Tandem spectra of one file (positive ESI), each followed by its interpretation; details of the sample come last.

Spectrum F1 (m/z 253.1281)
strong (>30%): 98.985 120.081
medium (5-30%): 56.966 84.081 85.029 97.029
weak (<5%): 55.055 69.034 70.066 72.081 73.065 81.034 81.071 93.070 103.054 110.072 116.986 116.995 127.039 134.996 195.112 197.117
Low-mass fragments fit 120.081 C8H10N+, 97.029 C5H5O2+, 85.029 C4H5O2+, 84.081 C5H10N+. Often a marker: 120.081 (phenylalanine immonium); isomers are possible. No confident formula. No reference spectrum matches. Energy setting: 27.5.

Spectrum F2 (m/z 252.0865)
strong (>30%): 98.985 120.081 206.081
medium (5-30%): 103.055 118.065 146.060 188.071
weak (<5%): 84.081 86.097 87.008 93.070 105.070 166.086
Likely n-carboxyacetyl-d-phenylalanine, O=C(O)CC(=O)NC(Cc1ccccc1)C(=O)O (C12H13NO5, [M+H]+). Class: Carboxylic acids and derivatives. Energy setting: 27.5.
Structure candidates for C12H13NO5 [M+H]+, most likely first: 0.73 n-carboxyacetyl-d-phenylalanine, O=C(O)CC(=O)NC(Cc1ccccc1)C(=O)O | 0.27 other
Annotated peaks: 103.055 C8H7+ | 118.065 C8H8N+ | 120.081 C8H10N+ phenylalanine immonium | 146.060 C9H8NO+ | 188.071 C11H10NO2+ | 206.081 C11H12NO3+

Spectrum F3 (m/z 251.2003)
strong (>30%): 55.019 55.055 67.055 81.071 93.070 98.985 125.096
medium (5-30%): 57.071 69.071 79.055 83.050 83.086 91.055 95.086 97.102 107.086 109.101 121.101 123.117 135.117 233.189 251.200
Ion formula C16H27O2+; adduct and structure open. Energy setting: 27.5.
Annotated peaks: 55.019 C3H3O+ | 55.055 C4H7+ | 57.071 C4H9+ | 67.055 C5H7+ | 69.071 C5H9+ | 79.055 C6H7+ | 81.071 C6H9+ | 83.050 C5H7O+ | 83.086 C6H11+ | 91.055 C7H7+ | 93.070 C7H9+ | 95.086 C7H11+ | 97.102 C7H13+ | 107.086 C8H11+ | 109.101 C8H13+ | 121.101 C9H13+ | 123.117 C9H15+ | 125.096 C8H13O+ | 135.117 C10H15+ | 233.189 C16H25O+ | 251.200 C16H27O2+ (precursor)

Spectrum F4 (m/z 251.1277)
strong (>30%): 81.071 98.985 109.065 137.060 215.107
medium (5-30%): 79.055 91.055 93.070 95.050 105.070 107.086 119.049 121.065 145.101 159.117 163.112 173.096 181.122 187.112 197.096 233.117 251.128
Ion formula C14H19O4+; adduct and structure open. Energy setting: 27.5.
Annotated peaks: 79.055 C6H7+ | 81.071 C6H9+ | 91.055 C7H7+ | 93.070 C7H9+ | 95.050 C6H7O+ | 105.070 C8H9+ | 107.086 C8H11+ | 109.065 C7H9O+ | 119.049 C8H7O+ | 121.065 C8H9O+ | 137.060 C8H9O2+ | 145.101 C11H13+ | 159.117 C12H15+ | 163.112 C11H15O+ | 173.096 C12H13O+ | 181.122 C11H17O2+ | 187.112 C13H15O+ | 197.096 C14H13O+ | 215.107 C14H15O2+ | 233.117 C14H17O3+ | 251.128 C14H19O4+ (precursor)

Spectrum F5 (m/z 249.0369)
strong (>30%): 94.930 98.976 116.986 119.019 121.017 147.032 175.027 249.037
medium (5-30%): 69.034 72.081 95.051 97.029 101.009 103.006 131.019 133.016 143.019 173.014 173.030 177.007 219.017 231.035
Low-mass fragments fit 72.081 C4H10N+. No confident formula. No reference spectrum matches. Energy setting: 27.5.

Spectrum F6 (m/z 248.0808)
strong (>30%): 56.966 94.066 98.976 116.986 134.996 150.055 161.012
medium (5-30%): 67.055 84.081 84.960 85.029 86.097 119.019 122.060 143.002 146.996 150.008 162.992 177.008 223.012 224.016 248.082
Probably not a sample metabolite as such: calcium adduct ion, CaC8H18NO5+. Energy setting: 27.5.

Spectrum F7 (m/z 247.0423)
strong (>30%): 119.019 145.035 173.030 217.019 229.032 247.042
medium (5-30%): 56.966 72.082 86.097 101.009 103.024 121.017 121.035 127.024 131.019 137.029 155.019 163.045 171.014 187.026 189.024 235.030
Precursor loses H2O to 229.032. No confident formula. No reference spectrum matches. Energy setting: 27.5.

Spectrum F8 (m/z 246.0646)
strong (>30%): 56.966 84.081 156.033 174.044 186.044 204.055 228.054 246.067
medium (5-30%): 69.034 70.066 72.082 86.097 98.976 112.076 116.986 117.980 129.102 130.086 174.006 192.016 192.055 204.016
Probably not a sample metabolite as such: calcium adduct ion, CaC8H16NO5+. Energy setting: 27.5.

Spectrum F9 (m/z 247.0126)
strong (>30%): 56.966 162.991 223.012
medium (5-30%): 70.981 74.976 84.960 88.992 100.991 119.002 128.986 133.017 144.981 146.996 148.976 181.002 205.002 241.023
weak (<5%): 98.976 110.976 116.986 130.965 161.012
Probably not a sample metabolite as such: calcium adduct ion, CaC7H11O7+. Energy setting: 27.5.

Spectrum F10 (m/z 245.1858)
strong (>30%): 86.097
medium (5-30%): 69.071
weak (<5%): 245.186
Tentatively H-Leu-Ile-OH, CCC(C)C(NC(=O)C(N)CC(C)C)C(=O)O or a related isomer (C12H24N2O3, [M+H]+). Class: Carboxylic acids and derivatives. Energy setting: 27.5.
Structure candidates for C12H24N2O3 [M+H]+, most likely first: 0.06 Isoleucylisoleucine, CCC(C)C(N)C(=O)NC(C(=O)O)C(C)CC | 0.05 Leucylleucine, CC(C)CC(N)C(=O)NC(CC(C)C)C(=O)O | 0.05 H-Leu-Ile-OH, CCC(C)C(NC(=O)C(N)CC(C)C)C(=O)O | 0.04 H-Ile-Leu-OH, CCC(C)C(N)C(=O)NC(CC(C)C)C(=O)O | 0.80 other
Annotated peaks: 69.071 C5H9+ | 86.097 C5H12N+ | 245.186 C12H25N2O3+ (precursor)

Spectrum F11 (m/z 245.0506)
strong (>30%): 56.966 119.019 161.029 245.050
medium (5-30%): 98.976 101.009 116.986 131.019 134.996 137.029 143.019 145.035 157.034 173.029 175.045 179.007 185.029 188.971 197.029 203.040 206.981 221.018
Precursor loses C2H2O to 203.040, C2H4O2 to 185.029. No confident formula. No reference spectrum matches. Energy setting: 27.5.

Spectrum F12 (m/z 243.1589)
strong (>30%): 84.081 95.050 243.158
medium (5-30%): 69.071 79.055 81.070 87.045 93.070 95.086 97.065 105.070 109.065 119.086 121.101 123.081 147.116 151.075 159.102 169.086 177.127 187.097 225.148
Precursor loses H2O to 225.148, C4H8 to 187.097. Low-mass fragments fit 159.102 C8H15O3+, 123.081 C8H11O+, 121.101 C9H13+, 109.065 C7H9O+, 97.065 C6H9O+, 95.086 C7H11+, 95.050 C6H7O+, 93.070 C7H9+, 87.045 C4H7O2+, 84.081 C5H10N+, 81.070 C6H9+, 79.055 C6H7+. Often a marker: 84.081 (lysine or pipecolate immonium); isomers are possible. No confident formula. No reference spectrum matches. Energy setting: 27.5.

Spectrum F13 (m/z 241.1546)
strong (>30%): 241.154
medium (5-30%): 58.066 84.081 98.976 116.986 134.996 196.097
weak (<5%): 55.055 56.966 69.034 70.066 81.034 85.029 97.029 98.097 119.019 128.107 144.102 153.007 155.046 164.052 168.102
Ion formula probably C12H21N2O3+. The call may need more than this one scan. Energy setting: 27.5.
Annotated peaks: 55.055 C4H7+ | 58.066 C3H8N+ | 69.034 C4H5O+ | 70.066 C4H8N+ | 81.034 C5H5O+ | 84.081 C5H10N+ | 85.029 C4H5O2+ | 97.029 C5H5O2+ | 98.097 C6H12N+ | 128.107 C7H14NO+ | 144.102 C7H14NO2+ | 168.102 C9H14NO2+ | 196.097 C10H14NO3+ | 241.154 C12H21N2O3+ (precursor)

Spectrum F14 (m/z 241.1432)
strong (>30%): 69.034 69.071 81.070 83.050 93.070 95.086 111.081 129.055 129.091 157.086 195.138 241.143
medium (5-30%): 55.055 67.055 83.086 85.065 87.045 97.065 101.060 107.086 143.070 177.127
Likely formula C13H20O4 ([M+H]+, ion C13H21O4+). Energy setting: 27.5.
Annotated peaks: 55.055 C4H7+ | 67.055 C5H7+ | 69.034 C4H5O+ | 69.071 C5H9+ | 81.070 C6H9+ | 83.050 C5H7O+ | 83.086 C6H11+ | 85.065 C5H9O+ | 87.045 C4H7O2+ | 93.070 C7H9+ | 95.086 C7H11+ | 97.065 C6H9O+ | 101.060 C5H9O2+ | 107.086 C8H11+ | 111.081 C7H11O+ | 129.055 C6H9O3+ | 129.091 C7H13O2+ | 143.070 C7H11O3+ | 157.086 C8H13O3+ | 177.127 C12H17O+ | 195.138 C12H19O2+ | 241.143 C13H21O4+ (precursor)

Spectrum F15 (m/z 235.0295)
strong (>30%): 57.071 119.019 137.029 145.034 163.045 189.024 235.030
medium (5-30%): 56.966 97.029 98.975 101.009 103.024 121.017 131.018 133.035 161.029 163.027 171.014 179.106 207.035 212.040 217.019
Precursor loses H2O to 217.019, CO to 207.035, CH2O2 to 189.024, C2H2O3 to 161.029. No confident formula. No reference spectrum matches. Energy setting: 27.5.

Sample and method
Source given for the study: Opuntia dillenii
MS platform: Q Exactive
Project: Reference metabolome of Opuntia dillenii, several tissues, redundant spectra removed
